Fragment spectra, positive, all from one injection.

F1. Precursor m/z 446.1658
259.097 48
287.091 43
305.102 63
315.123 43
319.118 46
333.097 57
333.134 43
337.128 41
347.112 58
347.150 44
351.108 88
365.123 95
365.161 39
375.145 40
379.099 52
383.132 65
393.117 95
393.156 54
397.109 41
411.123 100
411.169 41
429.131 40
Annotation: Best ion formula, uncertain: C19H28NO11+. Observed at 4.1 min.
Assigned peaks: 287.091 C16H15O5+; 305.102 C16H17O6+; 315.123 C18H19O5+; 319.118 C17H19O6+; 333.097 C17H17O7+; 333.134 C18H21O6+; 337.128 C17H21O7+; 347.112 C18H19O7+ loss of CH9NO4; 351.108 C17H19O8+ loss of C2H9NO3; 365.123 C18H21O8+ loss of CH7NO3

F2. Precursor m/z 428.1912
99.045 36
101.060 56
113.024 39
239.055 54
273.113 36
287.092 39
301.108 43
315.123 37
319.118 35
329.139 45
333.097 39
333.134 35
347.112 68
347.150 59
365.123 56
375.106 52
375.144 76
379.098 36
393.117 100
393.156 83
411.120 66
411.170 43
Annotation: Likely formula C20H26O9 ([M+NH4]+, ion C20H30NO9+). Observed at 4.2 min.
Assigned peaks: 99.045 C5H7O2+; 101.060 C5H9O2+; 113.024 C5H5O3+; 301.108 C17H17O5+; 315.123 C18H19O5+; 319.118 C17H19O6+; 329.139 C19H21O5+ loss of CH9NO4; 333.097 C17H17O7+ loss of C3H13NO2; 333.134 C18H21O6+ loss of C2H9NO3; 347.112 C18H19O7+ loss of C2H11NO2; 347.150 C19H23O6+ loss of CH7NO3; 365.123 C18H21O8+ loss of C2H9NO; 375.144 C20H23O7+ loss of 2 H2O + NH3; 393.156 C20H25O8+ loss of H2O + NH3

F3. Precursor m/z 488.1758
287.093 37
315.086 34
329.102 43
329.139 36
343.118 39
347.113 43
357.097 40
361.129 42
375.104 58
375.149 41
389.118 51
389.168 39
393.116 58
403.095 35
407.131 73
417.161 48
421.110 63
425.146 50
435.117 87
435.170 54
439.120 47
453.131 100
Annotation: Ion formula C21H30NO12+; adduct and structure open. Observed at 4.2 min.

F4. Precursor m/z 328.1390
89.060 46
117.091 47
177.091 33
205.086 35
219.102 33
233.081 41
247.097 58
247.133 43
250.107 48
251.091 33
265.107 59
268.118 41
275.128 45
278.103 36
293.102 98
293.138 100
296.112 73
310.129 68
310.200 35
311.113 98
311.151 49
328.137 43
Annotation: Likely formula C15H21NO7 ([M+H]+, ion C15H22NO7+). Observed at 4.2 min.
Assigned peaks: 89.060 C4H9O2+; 117.091 C6H13O2+; 177.091 C11H13O2+; 205.086 C12H13O3+; 219.102 C13H15O3+; 233.081 C13H13O4+ loss of C2H9NO3; 247.097 C14H15O4+ loss of CH7NO3; 265.107 C14H17O5+ loss of CH5NO2; 268.118 C13H18NO5+ loss of C2H4O2; 278.103 C14H16NO5+ loss of CH6O2; 293.102 C15H17O6+ loss of H2O + NH3; 310.129 C15H20NO6+ loss of H2O; 311.113 C15H19O7+ loss of NH3; 328.137 C15H22NO7+ precursor

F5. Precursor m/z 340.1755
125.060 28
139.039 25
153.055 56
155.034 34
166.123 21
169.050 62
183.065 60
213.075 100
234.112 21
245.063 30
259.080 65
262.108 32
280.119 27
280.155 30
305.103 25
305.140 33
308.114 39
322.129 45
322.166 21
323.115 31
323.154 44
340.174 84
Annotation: Precursor loses H2O to 322.166, H2O + NH3 to 305.140, C2H4O2 to 280.155. Small ions: 125.060 C7H9O2+. Observed at 4.3 min.

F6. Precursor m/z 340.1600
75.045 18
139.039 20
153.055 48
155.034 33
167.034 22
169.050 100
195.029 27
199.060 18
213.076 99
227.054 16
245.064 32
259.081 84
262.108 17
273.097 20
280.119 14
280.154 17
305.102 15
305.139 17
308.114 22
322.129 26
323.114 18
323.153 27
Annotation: Best ion formula, uncertain: C13H26NO9+. A better scan would help confirm this. Observed at 4.3 min.

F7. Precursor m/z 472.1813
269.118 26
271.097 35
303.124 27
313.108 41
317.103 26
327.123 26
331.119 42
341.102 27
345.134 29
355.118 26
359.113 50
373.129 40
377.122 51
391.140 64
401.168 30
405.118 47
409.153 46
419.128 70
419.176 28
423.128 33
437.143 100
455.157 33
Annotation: Ion formula C21H30NO11+; adduct and structure open. Observed at 4.4 min.
Assigned peaks: 303.124 C17H19O5+; 313.108 C18H17O5+; 327.123 C19H19O5+; 331.119 C18H19O6+; 341.102 C19H17O6+; 345.134 C19H21O6+; 355.118 C20H19O6+; 359.113 C19H19O7+; 373.129 C20H21O7+ loss of CH9NO4; 391.140 C20H23O8+ loss of CH7NO3; 401.168 C18H27NO9+•; 405.118 C20H21O9+ loss of CH9NO2; 455.157 C21H27O11+ loss of NH3

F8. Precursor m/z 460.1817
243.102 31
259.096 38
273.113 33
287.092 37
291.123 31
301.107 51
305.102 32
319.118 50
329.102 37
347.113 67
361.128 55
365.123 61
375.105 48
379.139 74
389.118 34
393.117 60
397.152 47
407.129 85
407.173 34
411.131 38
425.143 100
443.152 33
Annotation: Ion formula C20H30NO11+; adduct and structure open. Observed at 4.4 min.
Assigned peaks: 243.102 C15H15O3+; 291.123 C16H19O5+; 301.107 C17H17O5+; 319.118 C17H19O6+; 329.102 C18H17O6+; 347.113 C18H19O7+; 361.128 C19H21O7+ loss of CH9NO4; 365.123 C18H21O8+ loss of C2H9NO3; 379.139 C19H23O8+ loss of CH7NO3; 411.131 C19H23O10+ loss of CH7NO

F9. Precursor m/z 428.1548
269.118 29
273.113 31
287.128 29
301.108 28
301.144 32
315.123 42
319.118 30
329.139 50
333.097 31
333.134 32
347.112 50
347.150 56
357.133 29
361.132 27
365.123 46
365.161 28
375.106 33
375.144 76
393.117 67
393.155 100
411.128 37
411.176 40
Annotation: Likely formula C19H22O10 ([M+NH4]+, ion C19H26NO10+). Observed at 4.5 min.
Assigned peaks: 269.118 C17H17O3+; 273.113 C16H17O4+; 287.128 C17H19O4+; 301.108 C17H17O5+; 301.144 C18H21O4+; 315.123 C18H19O5+; 319.118 C17H19O6+; 333.097 C17H17O7+ loss of C2H9NO3; 333.134 C18H21O6+ loss of CH5NO4; 347.112 C18H19O7+ loss of CH7NO3; 365.123 C18H21O8+ loss of CH5NO2

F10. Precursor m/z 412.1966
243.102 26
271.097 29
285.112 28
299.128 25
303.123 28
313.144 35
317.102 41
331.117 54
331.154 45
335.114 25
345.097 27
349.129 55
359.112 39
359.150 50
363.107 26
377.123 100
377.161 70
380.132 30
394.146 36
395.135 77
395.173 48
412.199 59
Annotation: Likely formula C20H26O8 ([M+NH4]+, ion C20H30NO8+). Observed at 4.5 min.
Assigned peaks: 285.112 C17H17O4+; 299.128 C18H19O4+; 303.123 C17H19O5+; 313.144 C19H21O4+ loss of CH9NO4; 317.102 C17H17O6+ loss of C3H13NO2; 331.117 C18H19O6+ loss of C2H11NO2; 331.154 C19H23O5+ loss of CH7NO3; 335.114 C17H19O7+ loss of C3H11NO; 349.129 C18H21O7+ loss of C2H9NO; 359.150 C20H23O6+ loss of 2 H2O + NH3; 377.161 C20H25O7+ loss of H2O + NH3; 412.199 C20H30NO8+ precursor

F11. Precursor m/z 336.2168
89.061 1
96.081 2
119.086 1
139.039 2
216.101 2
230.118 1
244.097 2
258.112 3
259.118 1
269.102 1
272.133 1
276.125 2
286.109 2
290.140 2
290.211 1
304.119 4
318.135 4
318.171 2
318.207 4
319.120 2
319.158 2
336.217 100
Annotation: Ion formula C19H30NO4+; adduct and structure open. Observed at 4.7 min.

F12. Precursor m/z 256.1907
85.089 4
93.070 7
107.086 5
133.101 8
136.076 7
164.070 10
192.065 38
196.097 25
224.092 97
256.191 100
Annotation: Ion formula C14H26NO3+; adduct and structure open. A better scan would help confirm this. Some main peaks are unassigned, so the spectrum may be mixed. Observed at 4.7 min.

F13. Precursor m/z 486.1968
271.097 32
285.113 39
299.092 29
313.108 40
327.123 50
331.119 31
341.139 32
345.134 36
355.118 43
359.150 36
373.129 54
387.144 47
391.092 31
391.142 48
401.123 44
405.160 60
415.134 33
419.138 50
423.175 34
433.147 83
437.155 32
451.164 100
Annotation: Ion formula C22H32NO11+; adduct and structure open. Observed at 4.7 min.

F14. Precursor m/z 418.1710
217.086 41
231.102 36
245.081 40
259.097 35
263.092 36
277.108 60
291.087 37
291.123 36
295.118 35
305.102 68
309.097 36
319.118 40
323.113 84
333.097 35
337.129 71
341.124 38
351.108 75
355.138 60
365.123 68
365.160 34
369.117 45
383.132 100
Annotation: Likely formula C18H24O10 ([M+NH4]+, ion C18H28NO10+). Observed at 4.8 min.
Assigned peaks: 217.086 C13H13O3+; 259.097 C15H15O4+; 277.108 C15H17O5+; 291.087 C15H15O6+; 291.123 C16H19O5+; 295.118 C15H19O6+; 305.102 C16H17O6+; 309.097 C15H17O7+; 319.118 C17H19O6+ loss of CH9NO4; 323.113 C16H19O7+ loss of C2H9NO3; 333.097 C17H17O7+ loss of CH11NO3; 337.129 C17H21O7+ loss of CH7NO3; 341.124 C16H21O8+ loss of C2H7NO2; 351.108 C17H19O8+ loss of CH9NO2; 365.123 C18H21O8+ loss of 2 H2O + NH3

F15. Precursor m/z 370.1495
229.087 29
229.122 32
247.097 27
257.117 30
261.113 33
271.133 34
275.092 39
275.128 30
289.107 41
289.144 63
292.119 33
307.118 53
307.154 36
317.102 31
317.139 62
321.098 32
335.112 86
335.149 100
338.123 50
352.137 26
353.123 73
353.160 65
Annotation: Ion formula C17H24NO8+; adduct and structure open. Observed at 4.8 min.
Assigned peaks: 229.087 C14H13O3+; 229.122 C15H17O2+; 247.097 C14H15O4+; 257.117 C16H17O3+; 261.113 C15H17O4+; 275.092 C15H15O5+ loss of C2H9NO3; 275.128 C16H19O4+ loss of CH5NO4; 289.107 C16H17O5+ loss of CH7NO3; 292.119 C15H18NO5+ loss of C2H6O3; 307.118 C16H19O6+ loss of CH5NO2; 317.102 C17H17O6+ loss of 2 H2O + NH3; 321.098 C16H17O7+ loss of CH7NO; 335.112 C17H19O7+ loss of H2O + NH3; 353.123 C17H21O8+ loss of NH3

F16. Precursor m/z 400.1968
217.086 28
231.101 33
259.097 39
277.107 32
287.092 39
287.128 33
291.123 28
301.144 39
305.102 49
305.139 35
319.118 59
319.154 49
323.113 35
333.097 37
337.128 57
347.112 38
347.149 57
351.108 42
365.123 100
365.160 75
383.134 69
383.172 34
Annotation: Likely formula C19H26O8 ([M+NH4]+, ion C19H30NO8+). Observed at 4.8 min.
Assigned peaks: 217.086 C13H13O3+; 287.092 C16H15O5+; 287.128 C17H19O4+; 291.123 C16H19O5+; 301.144 C18H21O4+ loss of CH9NO4; 305.102 C16H17O6+ loss of C3H13NO2; 305.139 C17H21O5+ loss of C2H9NO3; 319.118 C17H19O6+ loss of C2H11NO2; 319.154 C18H23O5+ loss of CH7NO3; 323.113 C16H19O7+ loss of C3H11NO; 337.128 C17H21O7+ loss of C2H9NO; 347.149 C19H23O6+ loss of 2 H2O + NH3; 365.160 C19H25O7+ loss of H2O + NH3; 383.172 C19H27O8+ loss of NH3

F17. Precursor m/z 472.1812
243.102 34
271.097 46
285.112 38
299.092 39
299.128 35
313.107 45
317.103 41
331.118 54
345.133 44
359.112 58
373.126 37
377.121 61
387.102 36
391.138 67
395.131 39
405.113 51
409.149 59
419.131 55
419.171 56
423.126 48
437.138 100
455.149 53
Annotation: Ion formula C21H30NO11+; adduct and structure open. Observed at 4.9 min.
Assigned peaks: 243.102 C15H15O3+; 299.128 C18H19O4+; 313.107 C18H17O5+; 331.118 C18H19O6+; 345.133 C19H21O6+; 359.112 C19H19O7+; 391.138 C20H23O8+ loss of CH7NO3; 409.149 C20H25O9+ loss of CH5NO2

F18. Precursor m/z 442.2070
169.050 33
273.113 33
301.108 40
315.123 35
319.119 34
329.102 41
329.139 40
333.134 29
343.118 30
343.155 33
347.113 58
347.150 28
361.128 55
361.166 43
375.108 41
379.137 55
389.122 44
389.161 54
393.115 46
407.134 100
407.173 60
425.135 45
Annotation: Likely formula C21H28O9 ([M+NH4]+, ion C21H32NO9+). Observed at 4.9 min.
Assigned peaks: 169.050 C8H9O4+; 315.123 C18H19O5+; 329.102 C18H17O6+; 329.139 C19H21O5+; 333.134 C18H21O6+; 343.118 C19H19O6+ loss of C2H13NO3; 343.155 C20H23O5+ loss of CH9NO4; 347.113 C18H19O7+ loss of C3H13NO2; 347.150 C19H23O6+ loss of C2H9NO3; 361.128 C19H21O7+ loss of C2H11NO2; 361.166 C20H25O6+ loss of CH7NO3; 389.161 C21H25O7+ loss of 2 H2O + NH3

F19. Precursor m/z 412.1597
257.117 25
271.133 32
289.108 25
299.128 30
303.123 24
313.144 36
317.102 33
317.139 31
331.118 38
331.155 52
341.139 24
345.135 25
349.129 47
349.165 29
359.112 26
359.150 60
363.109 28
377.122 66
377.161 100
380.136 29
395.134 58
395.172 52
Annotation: Ion formula C19H26NO9+; adduct and structure open. Observed at 4.9 min.
Assigned peaks: 257.117 C16H17O3+; 271.133 C17H19O3+; 289.108 C16H17O5+; 299.128 C18H19O4+; 303.123 C17H19O5+; 317.102 C17H17O6+ loss of C2H9NO3; 317.139 C18H21O5+ loss of CH5NO4; 331.118 C18H19O6+ loss of CH7NO3; 349.129 C18H21O7+ loss of CH5NO2; 363.109 C18H19O8+ loss of CH7NO; 380.136 C18H22NO8+ loss of CH4O; 395.134 C19H23O9+ loss of NH3

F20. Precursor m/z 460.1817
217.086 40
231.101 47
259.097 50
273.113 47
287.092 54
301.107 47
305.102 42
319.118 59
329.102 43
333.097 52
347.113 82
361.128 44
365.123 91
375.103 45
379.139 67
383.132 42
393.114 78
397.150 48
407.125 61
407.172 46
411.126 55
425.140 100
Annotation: Likely formula C20H26O11 ([M+NH4]+, ion C20H30NO11+). Observed at 5.0 min.
Assigned peaks: 217.086 C13H13O3+; 231.101 C14H15O3+; 301.107 C17H17O5+; 319.118 C17H19O6+; 329.102 C18H17O6+; 333.097 C17H17O7+; 347.113 C18H19O7+; 361.128 C19H21O7+ loss of CH9NO4; 365.123 C18H21O8+ loss of C2H9NO3; 379.139 C19H23O8+ loss of CH7NO3; 397.150 C19H25O9+ loss of CH5NO2

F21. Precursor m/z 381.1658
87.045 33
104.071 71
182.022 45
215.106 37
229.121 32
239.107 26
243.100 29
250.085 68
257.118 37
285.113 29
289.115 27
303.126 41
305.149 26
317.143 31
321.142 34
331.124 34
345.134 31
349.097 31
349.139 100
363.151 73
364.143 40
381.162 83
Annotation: Small ions: 104.071 C4H10NO2+, 87.045 C4H7O2+. Observed at 5.0 min.

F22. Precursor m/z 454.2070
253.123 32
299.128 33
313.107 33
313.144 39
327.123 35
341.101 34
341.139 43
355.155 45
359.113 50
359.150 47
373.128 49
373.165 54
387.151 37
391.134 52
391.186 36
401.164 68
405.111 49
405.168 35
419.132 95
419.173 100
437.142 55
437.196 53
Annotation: Best ion formula, uncertain: C22H32NO9+. Observed at 5.0 min.

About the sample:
Source given for the study: environmental samples
Instrument: Q Exactive
Preparation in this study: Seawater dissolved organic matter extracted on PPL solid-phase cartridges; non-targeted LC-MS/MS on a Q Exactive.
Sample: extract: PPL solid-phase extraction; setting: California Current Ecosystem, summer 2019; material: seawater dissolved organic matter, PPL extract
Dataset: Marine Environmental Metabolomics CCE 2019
